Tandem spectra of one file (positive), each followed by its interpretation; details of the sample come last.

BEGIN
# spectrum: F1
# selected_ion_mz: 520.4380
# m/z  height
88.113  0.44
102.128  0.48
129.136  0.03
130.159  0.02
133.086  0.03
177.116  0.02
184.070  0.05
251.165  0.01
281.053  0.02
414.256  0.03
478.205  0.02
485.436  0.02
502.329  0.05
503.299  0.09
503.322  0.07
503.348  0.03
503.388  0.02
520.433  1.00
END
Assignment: Ranked ion formulas (unconfirmed): C29H62NO4S+ 0.29; C32H58NO4+ 0.23. Fragments with one fitting formula: 130.159 C8H20N+, 102.128 C6H16N+, 88.113 C5H14N+. RT 293 s.

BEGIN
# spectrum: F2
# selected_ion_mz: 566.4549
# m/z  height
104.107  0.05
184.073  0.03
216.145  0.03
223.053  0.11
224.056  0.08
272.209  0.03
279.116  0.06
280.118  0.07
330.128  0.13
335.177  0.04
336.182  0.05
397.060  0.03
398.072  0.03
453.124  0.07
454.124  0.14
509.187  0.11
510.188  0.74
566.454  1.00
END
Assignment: Ion formula probably C30H65NO6P+. RT 278 s.

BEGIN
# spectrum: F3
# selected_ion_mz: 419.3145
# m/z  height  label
57.073  0.07
71.087  0.17
85.103  0.11
127.148  0.14  C9H19+
149.023  0.71  C8H5O3+
167.034  0.03  C8H7O4+
275.165  0.21  C17H23O3+
293.175  0.09  C17H25O4+
419.316  1.00  precursor
END
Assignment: Likely Diisononyl phthalate, CC(C)CCCCCCOC(=O)c1ccccc1C(=O)OCCCCCCC(C)C or a close isomer (C26H42O4, [M+H]+). Class: Benzene and substituted derivatives. RT 288 s.
Structure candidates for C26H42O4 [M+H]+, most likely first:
Diisononyl phthalate, CC(C)CCCCCCOC(=O)c1ccccc1C(=O)OCCCCCCC(C)C (76%)
Bis(3,5,5-trimethylhexyl) phthalate, CC(CCOC(=O)c1ccccc1C(=O)OCCC(C)CC(C)(C)C)CC(C)(C)C (8%)
something else (16%)

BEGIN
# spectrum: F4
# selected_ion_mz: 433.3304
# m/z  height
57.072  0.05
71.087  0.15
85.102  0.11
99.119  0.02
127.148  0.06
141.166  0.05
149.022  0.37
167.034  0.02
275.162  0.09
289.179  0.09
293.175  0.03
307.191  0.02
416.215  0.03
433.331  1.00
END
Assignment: The ion is C27H45O4+. A better scan would help confirm this. RT 304 s.

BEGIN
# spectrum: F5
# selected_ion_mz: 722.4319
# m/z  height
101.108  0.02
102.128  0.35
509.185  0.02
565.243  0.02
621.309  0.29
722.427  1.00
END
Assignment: Ranked ion formulas (unconfirmed): C35H64NO14+ 0.39. Fragments with one fitting formula: 102.128 C6H16N+. RT 277 s.

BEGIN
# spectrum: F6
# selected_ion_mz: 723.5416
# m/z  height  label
540.474  0.23  C34H63NNaO2+
664.466  0.37  C36H68NNaO6P+ loss of C3H9N
723.538  1.00  precursor
END
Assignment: Tentatively the lipid SM 34:2;O2 (C39H77N2O6P, [M+Na]+). RT 312 s.

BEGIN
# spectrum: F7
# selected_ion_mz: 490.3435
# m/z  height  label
100.112  0.12
249.066  0.05
305.128  0.13
361.191  0.48  C21H30O3P+
417.159  0.03
417.255  0.33  C25H38O3P+ loss of C4H11N
473.319  1.00  C29H46O3P+ loss of NH3
490.340  0.07  precursor
END
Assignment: Ion formula probably C29H49NO3P+. RT 276 s.
Structure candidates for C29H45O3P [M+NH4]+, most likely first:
bis(2,4-ditert-butylphenyl) methyl phosphite, COP(Oc1ccc(C(C)(C)C)cc1C(C)(C)C)Oc1ccc(C(C)(C)C)cc1C(C)(C)C (30%)
CC(C)(C)c1ccc(OP(C)(=O)Oc2ccc(C(C)(C)C)cc2C(C)(C)C)c(C(C)(C)C)c1 (11%)
something else (59%)

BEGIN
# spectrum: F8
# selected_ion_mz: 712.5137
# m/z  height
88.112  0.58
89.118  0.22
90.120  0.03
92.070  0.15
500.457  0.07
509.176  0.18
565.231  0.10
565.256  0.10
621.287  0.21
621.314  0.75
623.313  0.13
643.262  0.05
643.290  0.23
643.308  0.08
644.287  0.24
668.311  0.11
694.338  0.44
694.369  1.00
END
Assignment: Fragments with one fitting formula: 92.070 C3H10NO2+, 88.112 C5H14N+. RT 277 s.

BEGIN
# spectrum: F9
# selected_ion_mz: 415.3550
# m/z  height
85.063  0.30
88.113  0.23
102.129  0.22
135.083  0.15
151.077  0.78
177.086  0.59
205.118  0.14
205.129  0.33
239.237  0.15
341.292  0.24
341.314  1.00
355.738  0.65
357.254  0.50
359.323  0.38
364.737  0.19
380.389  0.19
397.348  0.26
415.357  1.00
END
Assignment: Ion formula probably C28H47O2+. A better scan would help confirm this. RT 302 s.

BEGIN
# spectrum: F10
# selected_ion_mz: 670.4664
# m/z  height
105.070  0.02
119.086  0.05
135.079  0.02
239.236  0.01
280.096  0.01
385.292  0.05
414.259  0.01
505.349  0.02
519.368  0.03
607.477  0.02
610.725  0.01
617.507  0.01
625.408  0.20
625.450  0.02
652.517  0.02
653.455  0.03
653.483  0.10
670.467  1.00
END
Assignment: Precursor loses C2H7N to 625.408. Fragments with one fitting formula: 119.086 C9H11+, 105.070 C8H9+. RT 297 s.

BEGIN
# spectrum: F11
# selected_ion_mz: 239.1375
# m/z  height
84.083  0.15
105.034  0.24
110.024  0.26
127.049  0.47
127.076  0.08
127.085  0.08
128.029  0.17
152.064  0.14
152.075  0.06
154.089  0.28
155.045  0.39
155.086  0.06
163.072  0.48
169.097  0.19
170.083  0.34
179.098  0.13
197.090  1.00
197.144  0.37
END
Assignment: Precursor loses C3H6 to 197.090. Fragments with one fitting formula: 155.045 C6H7N2O3+, 127.076 C7H11O2+, 110.024 C5H4NO2+. RT 301 s.

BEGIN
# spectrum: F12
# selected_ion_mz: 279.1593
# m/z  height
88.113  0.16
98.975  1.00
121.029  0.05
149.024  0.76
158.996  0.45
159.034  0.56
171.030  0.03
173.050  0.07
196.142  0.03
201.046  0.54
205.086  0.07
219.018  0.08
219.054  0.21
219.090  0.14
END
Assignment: Probably not a sample metabolite as such: calcium adduct ion, CaC10H27N2O4+. RT 299 s.

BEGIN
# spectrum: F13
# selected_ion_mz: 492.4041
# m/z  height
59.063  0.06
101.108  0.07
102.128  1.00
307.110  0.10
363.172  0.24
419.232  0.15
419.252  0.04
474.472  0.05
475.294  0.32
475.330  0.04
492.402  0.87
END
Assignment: Fragments with one fitting formula: 102.128 C6H16N+, 101.108 C5H13N2+. RT 302 s.

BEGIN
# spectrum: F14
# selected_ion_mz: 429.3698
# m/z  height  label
88.116  0.07
165.092  1.00  C10H13O2+
179.101  0.04
205.136  0.05
412.372  0.04
429.374  0.54  precursor
END
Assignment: Ion formula probably C29H49O2+. A better scan would help confirm this. RT 299 s.

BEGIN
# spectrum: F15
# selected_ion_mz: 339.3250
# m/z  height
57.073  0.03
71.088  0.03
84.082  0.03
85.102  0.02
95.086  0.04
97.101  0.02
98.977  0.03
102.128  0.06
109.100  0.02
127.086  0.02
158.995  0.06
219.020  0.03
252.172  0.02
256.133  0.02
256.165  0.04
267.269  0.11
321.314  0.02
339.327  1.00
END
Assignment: Precursor loses H2O to 321.314. Fragments with one fitting formula: 102.128 C6H16N+, 97.101 C7H13+, 95.086 C7H11+, 85.102 C6H13+, 84.082 C5H10N+. RT 291 s.

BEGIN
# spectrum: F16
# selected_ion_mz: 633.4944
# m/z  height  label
236.237  0.10  C16H30N+
474.467  0.34  C32H60NO+
492.477  1.00  C32H62NO2+
572.466  0.04
615.465  0.04
615.495  0.12
633.498  0.98  precursor
END
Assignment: Probably PE-Cer 32:1;O2, C34H69N2O6P, as [M+H]+. A better scan would help confirm this. RT 309 s.

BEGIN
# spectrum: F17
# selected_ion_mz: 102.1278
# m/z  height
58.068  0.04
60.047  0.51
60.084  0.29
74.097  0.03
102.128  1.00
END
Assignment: Ion formula probably C6H16N+. RT 301 s.

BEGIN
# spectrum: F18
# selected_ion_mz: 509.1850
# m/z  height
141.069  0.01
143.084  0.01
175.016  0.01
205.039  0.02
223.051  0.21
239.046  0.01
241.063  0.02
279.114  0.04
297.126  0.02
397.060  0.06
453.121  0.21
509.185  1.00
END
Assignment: Reads as metal adduct ion. RT 280 s.

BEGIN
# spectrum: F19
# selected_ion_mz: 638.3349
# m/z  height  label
223.053  0.04
271.207  0.03
279.115  0.04
335.178  0.06
453.125  0.07  C21H27O7P2+
509.187  0.27  C25H35O7P2+
565.250  0.23  C29H43O7P2+ loss of C4H11N
621.311  1.00  C33H51O7P2+ loss of NH3
638.338  0.19  precursor
END
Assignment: Ion formula probably C33H54NO7P2+. RT 287 s.
Structure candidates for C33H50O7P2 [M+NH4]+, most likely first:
CC(C)(C)c1ccc(OP2OCC3(CO2)COP(=O)(Oc2ccc(C(C)(C)C)cc2C(C)(C)C)OC3)c(C(C)(C)C)c1 (39%)
something else (61%)

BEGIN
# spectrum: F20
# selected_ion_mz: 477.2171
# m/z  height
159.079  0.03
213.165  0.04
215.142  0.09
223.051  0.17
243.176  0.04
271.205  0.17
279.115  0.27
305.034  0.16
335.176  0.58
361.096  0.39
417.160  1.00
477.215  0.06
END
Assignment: Ranked ion formulas (unconfirmed): C31H29N2O3+ 0.36. RT 276 s.

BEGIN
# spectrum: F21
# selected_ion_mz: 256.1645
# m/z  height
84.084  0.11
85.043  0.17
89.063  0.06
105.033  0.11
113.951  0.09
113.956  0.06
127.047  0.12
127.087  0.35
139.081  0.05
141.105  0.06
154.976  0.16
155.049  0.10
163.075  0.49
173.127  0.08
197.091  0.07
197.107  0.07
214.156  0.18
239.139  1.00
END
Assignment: Ranked ion formulas (unconfirmed): C12H22N3O3+ 0.94. If right, neutral C12H21N3O3, [M+H]+. Under C12H22N3O3+: peaks explained: 239.139 C12H19N2O3+, 197.091 C9H13N2O3+, 163.075 C10H11O2+, 127.087 C6H11N2O+, 105.033 C7H5O+. Precursor loses NH3 to 239.139. RT 298 s.

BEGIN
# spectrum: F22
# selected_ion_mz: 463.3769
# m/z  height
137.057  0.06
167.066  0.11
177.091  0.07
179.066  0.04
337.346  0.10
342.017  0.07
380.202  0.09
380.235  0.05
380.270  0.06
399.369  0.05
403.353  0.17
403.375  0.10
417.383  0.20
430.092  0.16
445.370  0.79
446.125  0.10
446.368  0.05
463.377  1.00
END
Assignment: Ion C29H51O4+, likely [M+H]+ of C29H50O4; structure open. RT 296 s.

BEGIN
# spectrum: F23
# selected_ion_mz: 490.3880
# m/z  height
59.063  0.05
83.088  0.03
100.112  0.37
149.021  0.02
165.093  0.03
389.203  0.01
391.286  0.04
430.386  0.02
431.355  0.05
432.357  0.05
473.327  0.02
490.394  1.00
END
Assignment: Ranked ion formulas (unconfirmed): C30H52NO4+ 0.53. If right, neutral C30H51NO4, [M+H]+. Under C30H52NO4+: peaks explained: 431.355 C28H47O3+, 391.286 C24H39O4+, 100.112 C6H14N+. RT 319 s.

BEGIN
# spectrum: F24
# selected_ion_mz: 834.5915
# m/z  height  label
184.073  0.03
236.237  0.13  C16H30N+
264.267  0.02
462.465  0.02
474.466  0.07  C32H60NO+
476.482  0.02
492.479  0.58  C32H62NO2+
510.486  0.10  C32H64NO3+
654.525  0.04
723.530  0.03
816.580  0.64  C44H82NO12+ loss of H2O
834.593  1.00  precursor
END
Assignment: Tentatively the lipid Hex2Cer 32:1;O2 (C44H83NO13, [M+H]+). RT 311 s.

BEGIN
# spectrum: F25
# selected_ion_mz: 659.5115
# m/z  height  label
262.252  0.09  C18H32N+
280.266  0.04
500.483  0.35  C34H62NO+
518.495  0.86  C34H64NO2+
598.461  0.04  C34H65NO5P+ loss of C2H7NO
641.497  0.12
659.512  1.00  precursor
END
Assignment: Tentatively the lipid PE-Cer 34:2;O2 (C36H71N2O6P, [M+H]+). RT 322 s.

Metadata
Organism: Homo sapiens
Material: plasma
Method: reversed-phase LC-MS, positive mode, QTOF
Clinical group: scleroderma with PAH
Treatment: rest
Dataset: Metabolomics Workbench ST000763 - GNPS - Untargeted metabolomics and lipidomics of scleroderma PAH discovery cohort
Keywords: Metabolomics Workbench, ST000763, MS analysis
